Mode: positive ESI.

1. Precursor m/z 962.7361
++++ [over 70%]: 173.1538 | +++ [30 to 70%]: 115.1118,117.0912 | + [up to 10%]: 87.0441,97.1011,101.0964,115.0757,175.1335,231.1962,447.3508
Best ion formula, uncertain: C49H104NO16+. Estimated probability 0.50. Retention time: 713 s.
Ranked candidates for C49H100O16 [M+NH4]+: CCCCOCC(C)OCC(C)OCC(C)OCC(C)OCC(C)OCC(C)OCC(C)OCC(C)OCC(C)OCC(C)OCC(C)OCC(C)OCC(C)OCC(C)OCC(C)O (in silico), p=0.13; not listed, p=0.87
Assigned peaks: 231.1962 = C13H27O3+; 175.1335 = C9H19O3+; 173.1538 = C10H21O2+; 117.0912 = C6H13O2+; 115.1118 = C7H15O+; 101.0964 = C6H13O+

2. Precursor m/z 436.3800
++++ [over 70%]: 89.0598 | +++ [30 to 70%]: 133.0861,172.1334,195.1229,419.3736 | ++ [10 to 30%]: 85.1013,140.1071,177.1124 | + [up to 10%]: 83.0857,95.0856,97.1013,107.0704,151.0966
Best ion formula, uncertain: C27H50NO3+. This scan alone may not settle the call. Estimated probability 0.88. Retention time: 713 s.
Assigned peaks: 172.1334 = C9H18NO2+; 140.1071 = C8H14NO+; 107.0704 = C4H11O3+; 97.1013 = C7H13+; 95.0856 = C7H11+; 85.1013 = C6H13+

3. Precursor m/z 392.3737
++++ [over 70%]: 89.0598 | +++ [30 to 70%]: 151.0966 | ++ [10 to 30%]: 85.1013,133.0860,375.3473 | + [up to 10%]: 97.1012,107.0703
[M+NH4]+ of C22H46O4; probably 2-[2-(2-hexadecoxyethoxy)ethoxy]ethanol, CCCCCCCCCCCCCCCCOCCOCCOCCO or a near isomer. Class: Organooxygen compounds. Estimated probability 0.71. Retention time: 714 s.
Ranked candidates for C22H46O4 [M+NH4]+: 2-[2-(2-hexadecoxyethoxy)ethoxy]ethanol, CCCCCCCCCCCCCCCCOCCOCCOCCO, p=0.71; not listed, p=0.29
Assigned peaks: 375.3473 = C22H47O4+ (loss of NH3); 151.0966 = C6H15O4+; 107.0703 = C4H11O3+; 85.1013 = C6H13+

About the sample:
Source given for the study: environmental samples
MS platform: Q Exactive
Preparation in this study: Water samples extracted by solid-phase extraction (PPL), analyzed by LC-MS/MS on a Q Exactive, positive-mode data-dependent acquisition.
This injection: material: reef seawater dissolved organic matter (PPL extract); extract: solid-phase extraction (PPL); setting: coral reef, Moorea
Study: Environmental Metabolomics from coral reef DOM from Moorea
